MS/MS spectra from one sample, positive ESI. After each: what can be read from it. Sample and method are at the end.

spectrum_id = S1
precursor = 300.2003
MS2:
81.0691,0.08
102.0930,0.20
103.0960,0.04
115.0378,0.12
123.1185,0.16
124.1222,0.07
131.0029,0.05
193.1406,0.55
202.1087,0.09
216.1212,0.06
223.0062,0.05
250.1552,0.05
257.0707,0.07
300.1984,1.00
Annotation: Low-mass fragments fit 81.0691 C6H9+. No formula scored well. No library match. RT = 127 s

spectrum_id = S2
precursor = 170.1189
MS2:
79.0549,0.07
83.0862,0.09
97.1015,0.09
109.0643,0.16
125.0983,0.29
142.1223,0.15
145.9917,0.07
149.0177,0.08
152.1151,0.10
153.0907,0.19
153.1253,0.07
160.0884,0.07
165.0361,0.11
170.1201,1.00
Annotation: Neutral losses: CH3NO to 125.0983, C3H9NO2 to 79.0549. Low-mass fragments fit 97.1015 C7H13+, 83.0862 C6H11+, 79.0549 C6H7+. No formula scored well. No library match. RT = 128 s

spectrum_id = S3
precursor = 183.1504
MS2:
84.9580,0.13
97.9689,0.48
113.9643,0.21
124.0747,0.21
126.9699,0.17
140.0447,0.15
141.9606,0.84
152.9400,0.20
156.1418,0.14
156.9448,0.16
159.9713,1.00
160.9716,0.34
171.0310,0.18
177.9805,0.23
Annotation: Ion formula probably C10H19N2O+. The call may need more than this one scan. Some main peaks are unassigned, so the spectrum may be mixed. RT = 128 s

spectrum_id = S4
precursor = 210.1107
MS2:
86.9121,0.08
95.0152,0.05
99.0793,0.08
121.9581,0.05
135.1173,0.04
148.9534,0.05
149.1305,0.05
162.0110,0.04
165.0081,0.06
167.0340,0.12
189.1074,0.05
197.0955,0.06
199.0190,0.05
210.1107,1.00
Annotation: Ion formula probably C9H17NNaO3+. A better scan would help confirm this. RT = 129 s

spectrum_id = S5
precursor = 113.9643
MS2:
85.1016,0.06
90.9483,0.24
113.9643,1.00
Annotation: Likely iron adduct ion: FeC2H4NO+. A better scan would help confirm this. Confidence 0.95. RT = 133 s

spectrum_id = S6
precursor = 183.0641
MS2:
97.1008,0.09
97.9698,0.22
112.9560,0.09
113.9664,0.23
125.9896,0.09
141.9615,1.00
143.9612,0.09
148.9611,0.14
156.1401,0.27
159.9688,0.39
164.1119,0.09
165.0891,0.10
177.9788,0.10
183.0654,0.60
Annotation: Ion formula probably C9H11O4+. A better scan would help confirm this. Some main peaks are unassigned, so the spectrum may be mixed. RT = 144 s

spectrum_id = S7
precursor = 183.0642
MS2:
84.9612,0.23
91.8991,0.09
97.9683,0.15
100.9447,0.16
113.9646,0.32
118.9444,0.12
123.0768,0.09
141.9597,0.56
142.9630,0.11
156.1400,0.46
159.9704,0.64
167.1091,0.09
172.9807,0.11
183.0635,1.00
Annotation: No formula scored well. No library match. RT = 145 s

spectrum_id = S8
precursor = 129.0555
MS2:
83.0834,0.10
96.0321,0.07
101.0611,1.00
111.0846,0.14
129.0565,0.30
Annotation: Composition C6H9O3+; not identified further. A better scan would help confirm this. RT = 146 s

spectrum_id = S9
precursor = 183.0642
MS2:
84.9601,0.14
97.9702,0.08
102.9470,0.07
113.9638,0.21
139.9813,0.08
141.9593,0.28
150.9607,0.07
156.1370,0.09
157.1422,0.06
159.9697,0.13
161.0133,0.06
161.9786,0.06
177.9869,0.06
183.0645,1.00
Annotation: Ion formula probably C9H11O4+. A better scan would help confirm this. RT = 146 s

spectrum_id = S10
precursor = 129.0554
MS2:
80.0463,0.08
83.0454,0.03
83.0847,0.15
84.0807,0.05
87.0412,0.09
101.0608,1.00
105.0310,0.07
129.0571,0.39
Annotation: Composition C6H9O3+; not identified further. A better scan would help confirm this. RT = 147 s

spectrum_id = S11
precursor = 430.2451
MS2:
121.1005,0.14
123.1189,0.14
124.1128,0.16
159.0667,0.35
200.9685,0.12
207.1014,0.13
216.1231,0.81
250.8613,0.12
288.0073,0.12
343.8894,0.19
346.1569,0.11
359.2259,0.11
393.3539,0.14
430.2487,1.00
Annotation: Low-mass fragments fit 124.1128 C8H14N+, 121.1005 C9H13+. No formula scored well. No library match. RT = 155 s

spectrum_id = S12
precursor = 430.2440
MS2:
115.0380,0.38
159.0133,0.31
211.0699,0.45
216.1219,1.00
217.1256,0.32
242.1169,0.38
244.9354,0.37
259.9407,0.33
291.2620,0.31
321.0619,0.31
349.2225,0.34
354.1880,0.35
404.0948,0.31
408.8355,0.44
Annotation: Low-mass fragments fit 115.0380 C5H7O3+. No formula scored well. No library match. RT = 156 s

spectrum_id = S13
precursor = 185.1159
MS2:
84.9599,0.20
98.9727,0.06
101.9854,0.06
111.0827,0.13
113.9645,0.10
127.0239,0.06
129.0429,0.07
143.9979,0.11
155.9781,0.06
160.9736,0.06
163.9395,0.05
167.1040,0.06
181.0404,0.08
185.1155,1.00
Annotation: No formula scored well. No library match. RT = 159 s

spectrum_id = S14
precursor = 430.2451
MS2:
84.0831,0.03
102.0920,0.06 "C5H12NO+"
115.0386,0.06 "C5H7O3+"
123.1185,0.14
133.0479,0.02
134.9429,0.03
159.0686,0.03
160.0693,0.04
183.0646,0.03 "C9H11O4+"
216.1229,0.39 "C10H18NO4+"
217.1255,0.05
242.1466,0.03
317.0936,0.03
430.2463,1.00 "C21H36NO8+ precursor"
Annotation: [M+H]+ of C21H35NO8; best candidate, uncertain: COC(=O)CCC(=O)OCCN1C(C)(C)CC(OC(=O)CCC(=O)OC)CC1(C)C. A better scan would help confirm this. Confidence 0.57. RT = 161 s.
Candidates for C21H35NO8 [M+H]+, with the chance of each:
- COC(=O)CCC(=O)OCCN1C(C)(C)CC(OC(=O)CCC(=O)OC)CC1(C)C, p=0.57
- not listed, p=0.43

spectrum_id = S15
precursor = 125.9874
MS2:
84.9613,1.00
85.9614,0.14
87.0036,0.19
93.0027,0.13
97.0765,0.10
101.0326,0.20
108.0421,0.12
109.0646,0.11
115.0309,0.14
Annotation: Likely inorganic or metal-containing ion. A better scan would help confirm this. Confidence 0.53. RT = 165 s

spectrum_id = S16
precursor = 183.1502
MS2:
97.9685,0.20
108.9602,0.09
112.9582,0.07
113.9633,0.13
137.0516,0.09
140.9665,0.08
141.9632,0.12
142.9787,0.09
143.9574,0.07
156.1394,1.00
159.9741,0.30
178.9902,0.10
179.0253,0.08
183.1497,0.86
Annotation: Composition C10H19N2O+; not identified further. A better scan would help confirm this. RT = 182 s

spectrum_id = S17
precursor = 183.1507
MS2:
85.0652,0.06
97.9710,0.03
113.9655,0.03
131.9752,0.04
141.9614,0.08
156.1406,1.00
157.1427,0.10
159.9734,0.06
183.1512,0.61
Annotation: Neutral losses: HCN to 156.1406. Low-mass fragments fit 85.0652 C5H9O+. No formula scored well. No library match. RT = 185 s

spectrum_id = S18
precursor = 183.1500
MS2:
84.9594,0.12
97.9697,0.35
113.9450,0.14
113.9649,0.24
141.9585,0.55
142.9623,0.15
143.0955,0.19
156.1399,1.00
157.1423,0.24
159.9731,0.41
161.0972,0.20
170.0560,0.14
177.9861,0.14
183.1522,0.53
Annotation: Neutral losses: HCN to 156.1399. No formula scored well. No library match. RT = 190 s

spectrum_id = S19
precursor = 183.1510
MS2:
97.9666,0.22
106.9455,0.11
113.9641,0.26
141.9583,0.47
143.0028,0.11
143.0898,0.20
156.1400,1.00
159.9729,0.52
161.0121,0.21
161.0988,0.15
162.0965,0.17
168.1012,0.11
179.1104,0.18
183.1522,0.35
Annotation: Neutral losses: HCN to 156.1400. No formula scored well. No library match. RT = 191 s

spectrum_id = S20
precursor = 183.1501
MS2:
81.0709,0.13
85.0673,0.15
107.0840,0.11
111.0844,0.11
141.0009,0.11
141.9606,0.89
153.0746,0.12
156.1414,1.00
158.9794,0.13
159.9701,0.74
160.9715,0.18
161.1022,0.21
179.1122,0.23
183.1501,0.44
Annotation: Composition C10H19N2O+; not identified further. A better scan would help confirm this. Some main peaks are unassigned, so the spectrum may be mixed. RT = 192 s

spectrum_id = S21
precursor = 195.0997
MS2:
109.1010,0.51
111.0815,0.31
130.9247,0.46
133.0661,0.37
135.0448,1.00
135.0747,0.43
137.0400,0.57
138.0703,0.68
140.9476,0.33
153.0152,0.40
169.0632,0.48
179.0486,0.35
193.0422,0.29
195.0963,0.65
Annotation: Ion formula probably C9H16NaO3+. A better scan would help confirm this. Some main peaks are unassigned, so the spectrum may be mixed. RT = 192 s

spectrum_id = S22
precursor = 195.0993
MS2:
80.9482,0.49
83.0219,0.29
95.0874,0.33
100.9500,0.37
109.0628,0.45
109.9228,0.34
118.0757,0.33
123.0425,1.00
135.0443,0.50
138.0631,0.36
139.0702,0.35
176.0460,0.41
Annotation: Ion formula probably C9H16NaO3+. A better scan would help confirm this. RT = 201 s

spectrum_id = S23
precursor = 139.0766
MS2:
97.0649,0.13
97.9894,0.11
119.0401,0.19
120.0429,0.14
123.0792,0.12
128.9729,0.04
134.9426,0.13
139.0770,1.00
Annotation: Neutral losses: C2H2O to 97.0649. Low-mass fragments fit 97.0649 C6H9O+. No formula scored well. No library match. RT = 212 s

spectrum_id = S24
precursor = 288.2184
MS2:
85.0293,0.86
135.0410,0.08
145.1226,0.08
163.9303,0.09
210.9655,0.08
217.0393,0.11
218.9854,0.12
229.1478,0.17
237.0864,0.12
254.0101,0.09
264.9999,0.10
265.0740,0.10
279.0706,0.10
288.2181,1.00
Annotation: Composition C15H30NO4+; not identified further. RT = 222 s

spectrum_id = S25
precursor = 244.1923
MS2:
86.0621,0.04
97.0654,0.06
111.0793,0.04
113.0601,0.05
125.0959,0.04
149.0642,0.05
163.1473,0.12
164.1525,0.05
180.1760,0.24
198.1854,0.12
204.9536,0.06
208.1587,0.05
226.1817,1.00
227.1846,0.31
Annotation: Composition C13H26NO3+; not identified further. A better scan would help confirm this. RT = 264 s

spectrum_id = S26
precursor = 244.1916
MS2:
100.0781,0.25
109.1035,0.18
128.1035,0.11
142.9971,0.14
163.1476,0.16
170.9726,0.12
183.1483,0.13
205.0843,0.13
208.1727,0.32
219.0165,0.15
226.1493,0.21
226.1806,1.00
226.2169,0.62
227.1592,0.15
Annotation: Ion formula probably C13H26NO3+. RT = 266 s

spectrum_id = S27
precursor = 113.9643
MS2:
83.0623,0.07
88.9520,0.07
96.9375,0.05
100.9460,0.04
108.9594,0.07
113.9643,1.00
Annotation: Likely inorganic or metal-containing ion. Confidence 0.65. RT = 267 s

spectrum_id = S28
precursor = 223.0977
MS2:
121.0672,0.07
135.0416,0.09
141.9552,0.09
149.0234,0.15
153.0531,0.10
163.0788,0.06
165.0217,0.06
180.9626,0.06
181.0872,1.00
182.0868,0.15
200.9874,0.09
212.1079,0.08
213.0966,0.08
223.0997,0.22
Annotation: Ion formula probably C12H15O4+. A better scan would help confirm this. RT = 269 s

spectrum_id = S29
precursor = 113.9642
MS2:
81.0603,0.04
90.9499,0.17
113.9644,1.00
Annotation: Likely iron adduct ion: FeC2H4NO+. A better scan would help confirm this. Confidence 0.94. RT = 269 s

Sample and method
Acquired on: maXis 4G
Run type: blank
Study: Nobel twin study blood plasma
Keywords: blood, serum, twins, NAFLD, Cirrhosis
